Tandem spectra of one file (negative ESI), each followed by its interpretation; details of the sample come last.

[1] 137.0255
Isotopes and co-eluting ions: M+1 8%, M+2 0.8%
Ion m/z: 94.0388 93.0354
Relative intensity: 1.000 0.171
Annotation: Losses from the precursor: CO2 to 93.0354. Formula: undetermined. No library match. It comes off at 3.5 min. Collision energy 53.

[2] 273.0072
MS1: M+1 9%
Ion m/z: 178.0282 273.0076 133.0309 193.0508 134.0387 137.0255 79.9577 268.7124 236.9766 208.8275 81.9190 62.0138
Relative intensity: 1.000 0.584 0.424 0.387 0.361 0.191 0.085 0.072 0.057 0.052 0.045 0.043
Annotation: Ion formula probably C10H9O7S-. The call may need more than this one scan. Confidence 0.70. It comes off at 3.5 min. Collision energy 53.
Fragment ions: m/z 273.0076 precursor; m/z 193.0508 C10H9O4- (SO3 lost); m/z 178.0282 C9H6O4-•; m/z 137.0255 C7H5O3-; m/z 134.0387 C8H6O2-•
Chance of each structure for C10H10O7S [M-H]-: 15% ferulic acid 4-sulfate, COc1cc(C=CC(=O)O)ccc1OS(=O)(=O)O; 3% Isoferulic acid 3-sulfate, COc1ccc(C=CC(=O)O)cc1OS(=O)(=O)O; 82% not listed

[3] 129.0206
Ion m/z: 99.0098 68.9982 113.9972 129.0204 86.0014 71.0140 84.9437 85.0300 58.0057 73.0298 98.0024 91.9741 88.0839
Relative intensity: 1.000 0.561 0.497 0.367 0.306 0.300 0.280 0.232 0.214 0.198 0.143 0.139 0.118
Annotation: Losses from the precursor: CH2O to 99.0098. Formula: undetermined. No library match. The spectrum may be mixed. It comes off at 3.5 min. Collision energy 53.

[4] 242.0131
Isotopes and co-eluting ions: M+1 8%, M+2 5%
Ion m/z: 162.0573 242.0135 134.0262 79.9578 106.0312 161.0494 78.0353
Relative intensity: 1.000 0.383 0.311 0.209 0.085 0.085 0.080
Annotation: Ion C9H8NO5S-, likely [M-H]- of C9H9NO5S; structure open. Confidence 0.82. It comes off at 3.6 min. Collision energy 53.
Fragment ions: m/z 242.0135 precursor; m/z 162.0573 C9H8NO2- (SO3 lost); m/z 106.0312 C6H4NO-; m/z 78.0353 C5H4N-
Chance of each structure for C9H9NO5S [M-H]-: 15% C=CC(=O)Nc1ccc(OS(=O)(=O)O)cc1 (in silico); 5% O=C1CCc2cc(OS(=O)(=O)O)ccc2N1 (in silico); 80% not listed

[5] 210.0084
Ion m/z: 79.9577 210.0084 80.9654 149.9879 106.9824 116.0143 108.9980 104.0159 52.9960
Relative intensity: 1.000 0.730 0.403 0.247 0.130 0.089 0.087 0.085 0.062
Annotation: Reads as inorganic or metal-containing ion. Confidence 0.80. It comes off at 3.6 min. Collision energy 53.

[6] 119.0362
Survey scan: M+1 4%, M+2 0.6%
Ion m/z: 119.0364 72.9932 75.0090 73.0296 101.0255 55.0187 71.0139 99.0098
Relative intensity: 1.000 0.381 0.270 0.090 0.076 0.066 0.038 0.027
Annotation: Losses from the precursor: H2O to 101.0255. Formula: undetermined. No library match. It comes off at 3.7 min. Collision energy 53.

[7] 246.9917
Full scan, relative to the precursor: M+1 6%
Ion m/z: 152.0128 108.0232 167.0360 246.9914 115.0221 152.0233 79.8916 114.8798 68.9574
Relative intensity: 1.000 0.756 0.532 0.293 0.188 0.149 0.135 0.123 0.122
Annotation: Ion C8H7O7S-, likely [M-H]- of C8H8O7S; structure open. A better scan would help confirm this. Confidence 0.77. It comes off at 3.7 min. Collision energy 53.
Fragment ions: m/z 246.9914 precursor; m/z 167.0360 C8H7O4- (SO3 lost); m/z 152.0128 C7H4O4-•; m/z 115.0221 C5H7OS-
Chance of each structure for C8H8O7S [M-H]-: 32% vanillic acid sulfateacid lactone, COc1cc(C(=O)O)ccc1OS(=O)(=O)O; 6% 4-methoxy-3-(sulfooxy)benzoic acid, COc1ccc(C(=O)O)cc1OS(=O)(=O)O; 62% not listed

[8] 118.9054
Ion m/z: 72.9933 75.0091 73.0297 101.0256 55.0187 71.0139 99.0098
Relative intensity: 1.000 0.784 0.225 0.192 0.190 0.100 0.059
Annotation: Formula: undetermined. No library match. The spectrum may be mixed. It comes off at 3.7 min. Collision energy 53.

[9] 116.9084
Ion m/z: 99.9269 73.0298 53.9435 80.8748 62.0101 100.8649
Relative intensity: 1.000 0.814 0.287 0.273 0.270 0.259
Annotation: Reads as inorganic or metal-containing ion. Confidence 0.65. The spectrum may be mixed. It comes off at 3.7 min. Collision energy 53.

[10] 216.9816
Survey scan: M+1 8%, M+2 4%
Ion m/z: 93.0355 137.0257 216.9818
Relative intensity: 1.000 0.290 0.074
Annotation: Ion formula probably C7H5O6S-. Class: Organic sulfuric acids and derivatives. Confidence 0.80. It comes off at 3.7 min. Collision energy 53.
Fragment ions: m/z 216.9818 precursor; m/z 137.0257 C7H5O3- (SO3 lost); m/z 93.0355 C6H5O-
Chance of each structure for C7H6O6S [M-H]-: 11% 4-Hydroxybenzoic acid sulfate, O=C(O)c1ccc(OS(=O)(=O)O)cc1; 10% 3-Hydroxybenzoic acid sulfate, O=C(O)c1cccc(OS(=O)(=O)O)c1; 79% not listed

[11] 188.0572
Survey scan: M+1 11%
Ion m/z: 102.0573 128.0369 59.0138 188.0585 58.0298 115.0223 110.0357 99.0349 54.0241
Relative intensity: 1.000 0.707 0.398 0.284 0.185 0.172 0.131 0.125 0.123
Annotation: Losses from the precursor: C2H4O2 to 128.0369, C3H2O3 to 102.0573. Formula: undetermined. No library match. It comes off at 3.7 min. Collision energy 53.

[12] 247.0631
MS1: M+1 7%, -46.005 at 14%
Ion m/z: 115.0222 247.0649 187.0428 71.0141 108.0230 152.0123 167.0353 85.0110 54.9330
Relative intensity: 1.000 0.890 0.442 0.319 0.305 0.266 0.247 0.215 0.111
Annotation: Losses from the precursor: C2H4O2 to 187.0428, C5H8O4 to 115.0222, C6H10O5 to 85.0110. Formula: undetermined. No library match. It comes off at 3.8 min. Collision energy 53.

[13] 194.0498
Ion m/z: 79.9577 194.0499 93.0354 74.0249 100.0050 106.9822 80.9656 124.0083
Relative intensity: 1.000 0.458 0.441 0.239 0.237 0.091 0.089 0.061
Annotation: Formula: undetermined. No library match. The spectrum may be mixed. It comes off at 3.8 min. Collision energy 53.

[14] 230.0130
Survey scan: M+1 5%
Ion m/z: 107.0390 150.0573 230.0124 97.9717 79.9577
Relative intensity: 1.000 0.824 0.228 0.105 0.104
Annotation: Best structure, with high confidence: Paracetamol sulfate, CC(=O)Nc1ccc(OS(=O)(=O)O)cc1 (C8H9NO5S, [M-H]-). Confidence 0.93. It comes off at 3.8 min. Collision energy 53.
Fragment ions: m/z 230.0124 precursor; m/z 150.0573 C8H8NO2- (SO3 lost); m/z 97.9717 C3NOS-
Chance of each structure for C8H9NO5S [M-H]-: 93% Paracetamol sulfate, CC(=O)Nc1ccc(OS(=O)(=O)O)cc1; 7% not listed

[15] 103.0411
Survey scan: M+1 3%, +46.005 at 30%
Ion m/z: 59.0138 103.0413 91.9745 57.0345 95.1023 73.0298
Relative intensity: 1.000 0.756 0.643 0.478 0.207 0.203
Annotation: Losses from the precursor: CH2O to 73.0298. Formula: undetermined. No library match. It comes off at 3.8 min. Collision energy 53.

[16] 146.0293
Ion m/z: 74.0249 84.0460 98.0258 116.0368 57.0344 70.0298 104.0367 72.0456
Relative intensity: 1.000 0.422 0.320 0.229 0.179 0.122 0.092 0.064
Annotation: Losses from the precursor: CH4S to 98.0258. Formula: undetermined. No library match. The spectrum may be mixed. It comes off at 3.8 min. Collision energy 53.

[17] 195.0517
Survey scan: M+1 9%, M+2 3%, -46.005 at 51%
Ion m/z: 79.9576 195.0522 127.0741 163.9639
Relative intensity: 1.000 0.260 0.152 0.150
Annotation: Ion formula probably C6H12NO4S-. What was isolated is the M+1 isotope of that ion. Confidence 0.67. It comes off at 3.8 min. Collision energy 53.

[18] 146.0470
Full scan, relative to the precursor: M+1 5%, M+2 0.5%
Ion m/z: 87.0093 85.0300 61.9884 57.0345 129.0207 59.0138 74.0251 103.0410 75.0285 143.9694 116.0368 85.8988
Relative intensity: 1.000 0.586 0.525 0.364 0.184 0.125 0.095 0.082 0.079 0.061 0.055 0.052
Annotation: Ion formula probably C5H8NO4-. Confidence 0.80. It comes off at 3.8 min. Collision energy 53.
Fragment ions: m/z 103.0410 C4H7O3- (HNCO lost); m/z 87.0093 C3H3O3- (C2H5NO lost); m/z 85.0300 C4H5O2- (CH3NO2 lost); m/z 74.0251 C2H4NO2- (C3H4O2 lost); m/z 59.0138 C2H3O2- (C3H5NO2 lost); m/z 57.0345 C3H5O- (C2H3NO3 lost)

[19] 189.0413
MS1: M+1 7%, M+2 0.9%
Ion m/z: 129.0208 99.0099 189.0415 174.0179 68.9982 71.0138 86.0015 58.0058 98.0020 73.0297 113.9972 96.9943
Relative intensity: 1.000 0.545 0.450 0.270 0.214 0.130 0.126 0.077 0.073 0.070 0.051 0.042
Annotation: Composition C7H9O6-; not identified further. Confidence 0.91. It comes off at 3.8 min. Collision energy 53.
Fragment ions: m/z 189.0415 precursor; m/z 174.0179 C6H6O6-•; m/z 99.0099 C4H3O3- (C3H6O3 lost); m/z 96.9943 C4HO3- (C3H8O3 lost); m/z 73.0297 C3H5O2-; m/z 71.0138 C3H3O2-; m/z 68.9982 C3HO2-

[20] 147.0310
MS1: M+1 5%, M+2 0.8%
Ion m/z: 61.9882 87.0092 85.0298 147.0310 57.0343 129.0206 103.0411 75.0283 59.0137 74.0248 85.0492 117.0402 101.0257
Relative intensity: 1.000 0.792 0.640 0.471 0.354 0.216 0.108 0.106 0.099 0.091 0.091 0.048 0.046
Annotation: Ion formula probably C5H7O5-. Confidence 0.85. It comes off at 3.9 min. Collision energy 53.
Fragment ions: m/z 147.0310 precursor; m/z 129.0206 C5H5O4- (H2O lost); m/z 103.0411 C4H7O3- (CO2 lost); m/z 87.0092 C3H3O3- (C2H4O2 lost); m/z 85.0298 C4H5O2- (CH2O3 lost); m/z 59.0137 C2H3O2- (C3H4O3 lost); m/z 57.0343 C3H5O- (C2H2O4 lost)

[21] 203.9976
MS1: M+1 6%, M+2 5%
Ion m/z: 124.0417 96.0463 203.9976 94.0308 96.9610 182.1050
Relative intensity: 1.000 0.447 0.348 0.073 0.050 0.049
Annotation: Losses from the precursor: SO3 to 124.0417. Formula: undetermined. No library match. It comes off at 3.9 min. Collision energy 53.

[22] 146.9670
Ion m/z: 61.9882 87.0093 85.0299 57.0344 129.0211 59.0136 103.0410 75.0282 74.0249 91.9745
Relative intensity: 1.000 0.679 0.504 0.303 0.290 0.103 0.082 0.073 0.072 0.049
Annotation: Formula: undetermined. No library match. The spectrum may be mixed. It comes off at 3.9 min. Collision energy 53.

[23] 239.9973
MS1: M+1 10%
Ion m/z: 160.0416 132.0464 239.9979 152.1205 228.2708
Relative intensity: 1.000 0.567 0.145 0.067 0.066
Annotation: Ion formula probably C9H6NO5S-. A better scan would help confirm this. Confidence 0.73. It comes off at 3.9 min. Collision energy 53.
Fragment ions: m/z 239.9979 precursor; m/z 160.0416 C9H6NO2- (SO3 lost); m/z 132.0464 C8H6NO-

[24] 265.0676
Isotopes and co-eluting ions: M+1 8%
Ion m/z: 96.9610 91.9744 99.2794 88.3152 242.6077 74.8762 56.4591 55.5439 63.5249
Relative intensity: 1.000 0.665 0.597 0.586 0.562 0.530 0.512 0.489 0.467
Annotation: Ion formula probably C8H13N2O8-. A better scan would help confirm this. Some main peaks are unassigned, so the spectrum may be mixed. It comes off at 3.9 min. Collision energy 53.

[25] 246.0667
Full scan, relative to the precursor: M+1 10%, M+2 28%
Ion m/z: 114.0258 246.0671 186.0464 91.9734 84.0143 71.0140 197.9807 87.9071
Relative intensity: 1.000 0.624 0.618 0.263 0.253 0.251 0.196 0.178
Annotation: Losses from the precursor: C2H4O2 to 186.0464, C5H8O4 to 114.0258, C6H10O5 to 84.0143. Formula: undetermined. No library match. It comes off at 3.9 min. Collision energy 53.

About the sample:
Species: Rattus norvegicus
Instrument: Thermo Q Exactive Orbitrap
Material: serum
Health: control (group housed)
Time: 3 weeks treatment
Treatment: vehicle (saline)
Run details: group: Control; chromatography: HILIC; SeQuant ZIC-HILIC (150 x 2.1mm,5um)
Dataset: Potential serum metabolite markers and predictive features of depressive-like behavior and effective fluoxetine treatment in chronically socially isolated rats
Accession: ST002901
